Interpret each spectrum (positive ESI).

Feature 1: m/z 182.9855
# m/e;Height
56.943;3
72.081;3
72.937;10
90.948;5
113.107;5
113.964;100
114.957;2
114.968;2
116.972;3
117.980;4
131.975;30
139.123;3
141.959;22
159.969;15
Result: Reads as inorganic or metal-containing ion. (p = 0.80). Retention 5.0 min.

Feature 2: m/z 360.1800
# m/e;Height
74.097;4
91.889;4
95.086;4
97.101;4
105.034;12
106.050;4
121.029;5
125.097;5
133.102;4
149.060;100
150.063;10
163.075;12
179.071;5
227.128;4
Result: Tentative composition C20H26NO5+. (p = 0.53). Retention 5.0 min.
Assigned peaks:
- 227.128 = C12H19O4+
- 179.071 = C10H11O3+
- 163.075 = C10H11O2+
- 149.060 = C9H9O2+
- 125.097 = C8H13O+
- 121.029 = C7H5O2+
- 105.034 = C7H5O+
- 97.101 = C7H13+
- 95.086 = C7H11+
- 74.097 = C4H12N+

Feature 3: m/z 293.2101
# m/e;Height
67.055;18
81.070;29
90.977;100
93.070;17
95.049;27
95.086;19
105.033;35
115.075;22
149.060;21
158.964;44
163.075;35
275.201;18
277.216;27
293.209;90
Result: Precursor loses H2O to 275.201. By mass alone: 115.075 C6H11O2+, 95.086 C7H11+, 95.049 C6H7O+, 93.070 C7H9+, 81.070 C6H9+, 67.055 C5H7+. Formula: undetermined. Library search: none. Retention 5.1 min.

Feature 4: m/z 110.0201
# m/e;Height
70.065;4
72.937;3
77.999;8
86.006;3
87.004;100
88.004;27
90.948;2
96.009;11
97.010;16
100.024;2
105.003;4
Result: Likely magnesium adduct ion: MgC2H4N3O+. (p = 0.91). Retention 5.2 min.

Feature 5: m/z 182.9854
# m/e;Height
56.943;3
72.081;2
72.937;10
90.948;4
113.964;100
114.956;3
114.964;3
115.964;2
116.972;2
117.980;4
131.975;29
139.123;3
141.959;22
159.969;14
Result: Reads as inorganic or metal-containing ion. (p = 0.80). Retention 5.2 min.

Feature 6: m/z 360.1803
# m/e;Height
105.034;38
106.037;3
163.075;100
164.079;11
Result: [M+NH4]+ of C20H22O5; probably Di(propylene glycol) dibenzoate, CC(COCC(C)OC(=O)c1ccccc1)OC(=O)c1ccccc1 or a near isomer. Likely class: Benzene and substituted derivatives. (p = 0.83). Retention 5.5 min.
Assigned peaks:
- 163.075 = C10H11O2+
- 105.034 = C7H5O+
Possible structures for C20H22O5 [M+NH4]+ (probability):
- Di(propylene glycol) dibenzoate, CC(COCC(C)OC(=O)c1ccccc1)OC(=O)c1ccccc1, p=43%
- 2-(2-benzoyloxypropoxy)propyl benzoate, CC(COC(=O)c1ccccc1)OCC(C)OC(=O)c1ccccc1, p=14%
- 2-(1-benzoyloxypropan-2-yloxy)propyl benzoate, CC(COC(=O)c1ccccc1)OC(C)COC(=O)c1ccccc1, p=6%
- 3-(3-benzoyloxypropoxy)propyl benzoate, O=C(OCCCOCCCOC(=O)c1ccccc1)c1ccccc1, p=4%
- not listed, p=33%

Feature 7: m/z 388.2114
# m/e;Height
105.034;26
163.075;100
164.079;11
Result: Tentative composition C22H30NO5+. (p = 0.90). Retention 5.6 min.
Assigned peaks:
- 163.075 = C10H11O2+
- 105.034 = C7H5O+

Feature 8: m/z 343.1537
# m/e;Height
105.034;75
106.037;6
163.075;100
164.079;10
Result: Tentatively Di(propylene glycol) dibenzoate, CC(COCC(C)OC(=O)c1ccccc1)OC(=O)c1ccccc1 (C20H22O5, [M+H]+). Likely class: Benzene and substituted derivatives. (p = 0.61). Retention 5.6 min.
Assigned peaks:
- 163.075 = C10H11O2+
- 105.034 = C7H5O+
Possible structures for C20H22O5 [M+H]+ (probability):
- Di(propylene glycol) dibenzoate, CC(COCC(C)OC(=O)c1ccccc1)OC(=O)c1ccccc1, p=61%
- 2-(2-benzoyloxypropoxy)propyl benzoate, CC(COC(=O)c1ccccc1)OCC(C)OC(=O)c1ccccc1, p=11%
- 3-(3-benzoyloxypropoxy)propyl benzoate, O=C(OCCCOCCCOC(=O)c1ccccc1)c1ccccc1, p=10%
- 2-(1-benzoyloxypropan-2-yloxy)propyl benzoate, CC(COC(=O)c1ccccc1)OC(C)COC(=O)c1ccccc1, p=9%
- not listed, p=9%

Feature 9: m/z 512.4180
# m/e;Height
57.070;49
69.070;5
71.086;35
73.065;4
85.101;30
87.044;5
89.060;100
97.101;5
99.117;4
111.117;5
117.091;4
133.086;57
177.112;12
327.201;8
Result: [M+NH4]+ of C26H54O8; a weak lead is Dodecylheptaglycol, CCCCCCCCCCCCOCCOCCOCCOCCOCCOCCOCCO or something close to it. Likely class: Organooxygen compounds. (p = 0.54). Retention 5.6 min.
Assigned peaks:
- 327.201 = C14H31O8+
- 177.112 = C8H17O4+
- 133.086 = C6H13O3+
- 117.091 = C6H13O2+
- 111.117 = C8H15+
- 99.117 = C7H15+
- 97.101 = C7H13+
- 89.060 = C4H9O2+
- 87.044 = C4H7O2+
- 85.101 = C6H13+
- 73.065 = C4H9O+
- 71.086 = C5H11+
- 69.070 = C5H9+
- 57.070 = C4H9+
Possible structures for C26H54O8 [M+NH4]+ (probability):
- Dodecylheptaglycol, CCCCCCCCCCCCOCCOCCOCCOCCOCCOCCOCCO, p=54%
- not listed, p=46%

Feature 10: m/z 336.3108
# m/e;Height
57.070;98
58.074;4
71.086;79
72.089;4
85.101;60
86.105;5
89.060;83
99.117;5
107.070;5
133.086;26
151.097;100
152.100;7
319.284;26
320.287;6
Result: [M+NH4]+ of C18H38O4; probably Triethylene Glycol Monododecyl Ether, CCCCCCCCCCCCOCCOCCOCCO or a near isomer. Likely class: Organooxygen compounds. (p = 0.79). Retention 5.7 min.
Assigned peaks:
- 319.284 = C18H39O4+
- 151.097 = C6H15O4+
- 107.070 = C4H11O3+
- 99.117 = C7H15+
- 85.101 = C6H13+
- 71.086 = C5H11+
- 57.070 = C4H9+
Possible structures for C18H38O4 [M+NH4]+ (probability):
- Triethylene Glycol Monododecyl Ether, CCCCCCCCCCCCOCCOCCOCCO, p=79%
- 2-[2-[2-(10-methylundecoxy)ethoxy]ethoxy]ethanol, CC(C)CCCCCCCCCOCCOCCOCCO, p=3%
- not listed, p=18%

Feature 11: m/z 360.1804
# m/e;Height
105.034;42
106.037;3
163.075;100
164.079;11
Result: [M+NH4]+ of C20H22O5; probably Di(propylene glycol) dibenzoate, CC(COCC(C)OC(=O)c1ccccc1)OC(=O)c1ccccc1 or a near isomer. Likely class: Benzene and substituted derivatives. (p = 0.83). Retention 5.7 min.
Assigned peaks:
- 163.075 = C10H11O2+
- 105.034 = C7H5O+
Possible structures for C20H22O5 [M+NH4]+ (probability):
- Di(propylene glycol) dibenzoate, CC(COCC(C)OC(=O)c1ccccc1)OC(=O)c1ccccc1, p=43%
- 2-(2-benzoyloxypropoxy)propyl benzoate, CC(COC(=O)c1ccccc1)OCC(C)OC(=O)c1ccccc1, p=14%
- 2-(1-benzoyloxypropan-2-yloxy)propyl benzoate, CC(COC(=O)c1ccccc1)OC(C)COC(=O)c1ccccc1, p=6%
- 3-(3-benzoyloxypropoxy)propyl benzoate, O=C(OCCCOCCCOC(=O)c1ccccc1)c1ccccc1, p=4%
- not listed, p=33%

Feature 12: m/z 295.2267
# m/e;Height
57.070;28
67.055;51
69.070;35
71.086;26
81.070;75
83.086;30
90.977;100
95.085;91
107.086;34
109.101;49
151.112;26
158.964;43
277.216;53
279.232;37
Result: Ion C18H31O3+, likely [M+H]+ of C18H30O3; structure open. (p = 0.83). Retention 5.7 min.
Assigned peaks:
- 277.216 = C18H29O2+
- 151.112 = C10H15O+
- 109.101 = C8H13+
- 107.086 = C8H11+
- 95.085 = C7H11+
- 83.086 = C6H11+
- 81.070 = C6H9+
- 71.086 = C5H11+
- 69.070 = C5H9+
- 67.055 = C5H7+
- 57.070 = C4H9+

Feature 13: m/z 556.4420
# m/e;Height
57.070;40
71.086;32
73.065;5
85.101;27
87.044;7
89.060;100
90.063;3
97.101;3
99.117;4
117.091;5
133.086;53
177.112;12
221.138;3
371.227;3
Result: [M+NH4]+ of C28H58O9; probably Octaethylene glycol monododecyl ether, CCCCCCCCCCCCOCCOCCOCCOCCOCCOCCOCCOCCO or a near isomer. Likely class: Organooxygen compounds. (p = 0.74). Retention 5.8 min.
Assigned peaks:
- 177.112 = C8H17O4+
- 133.086 = C6H13O3+
- 117.091 = C6H13O2+
- 89.060 = C4H9O2+
- 87.044 = C4H7O2+
- 85.101 = C6H13+
- 73.065 = C4H9O+
- 71.086 = C5H11+
- 57.070 = C4H9+
Possible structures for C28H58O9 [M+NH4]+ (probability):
- Octaethylene glycol monododecyl ether, CCCCCCCCCCCCOCCOCCOCCOCCOCCOCCOCCOCCO, p=74%
- not listed, p=26%

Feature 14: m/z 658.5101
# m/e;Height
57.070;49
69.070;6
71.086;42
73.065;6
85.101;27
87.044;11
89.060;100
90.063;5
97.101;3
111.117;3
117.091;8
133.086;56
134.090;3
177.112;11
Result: [M+NH4]+ of C33H68O11; a weak lead is C13-Alcohol-10-ethoxylate, CCCCCCCCCCCCCOCCOCCOCCOCCOCCOCCOCCOCCOCCOCCO or something close to it. Likely class: Organooxygen compounds. (p = 0.52). Retention 5.8 min.
Assigned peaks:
- 177.112 = C8H17O4+
- 133.086 = C6H13O3+
- 117.091 = C6H13O2+
- 89.060 = C4H9O2+
- 87.044 = C4H7O2+
- 85.101 = C6H13+
- 73.065 = C4H9O+
- 71.086 = C5H11+
- 69.070 = C5H9+
- 57.070 = C4H9+
Possible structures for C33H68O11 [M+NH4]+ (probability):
- C13-Alcohol-10-ethoxylate, CCCCCCCCCCCCCOCCOCCOCCOCCOCCOCCOCCOCCOCCOCCO, p=38%
- CC(C)CCCCCCCCCCOCCOCCOCCOCCOCCOCCOCCOCCOCCOCCO, p=4%
- not listed, p=58%

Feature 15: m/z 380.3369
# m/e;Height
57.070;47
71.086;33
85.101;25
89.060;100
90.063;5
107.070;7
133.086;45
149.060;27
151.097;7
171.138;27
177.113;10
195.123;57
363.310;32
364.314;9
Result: [M+NH4]+ of C20H42O5; probably 3,6,9,12-Tetraoxatetracosan-1-ol, CCCCCCCCCCCCOCCOCCOCCOCCO or a near isomer. Likely class: Organooxygen compounds. (p = 0.78). Retention 5.9 min.
Assigned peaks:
- 363.310 = C20H43O5+
- 195.123 = C8H19O5+
- 171.138 = C10H19O2+
- 151.097 = C6H15O4+
- 107.070 = C4H11O3+
- 85.101 = C6H13+
- 71.086 = C5H11+
- 57.070 = C4H9+
Possible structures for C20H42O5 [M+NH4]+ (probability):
- 3,6,9,12-Tetraoxatetracosan-1-ol, CCCCCCCCCCCCOCCOCCOCCOCCO, p=78%
- 2-[2-[2-[2-(5-methylundecoxy)ethoxy]ethoxy]ethoxy]ethanol, CCCCCCC(C)CCCCOCCOCCOCCOCCO, p=5%
- not listed, p=17%

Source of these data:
Organism or sample type: Homo sapiens
Mass spectrometer: Q Exactive
Study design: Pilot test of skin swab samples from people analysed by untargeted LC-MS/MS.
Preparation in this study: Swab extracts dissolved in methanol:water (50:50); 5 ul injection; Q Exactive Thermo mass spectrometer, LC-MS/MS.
Material: skin swab
Extract: methanol:water (50:50)
Method: Q Exactive, LC-MS/MS
Project: CMI Loreal pilot swab samples test
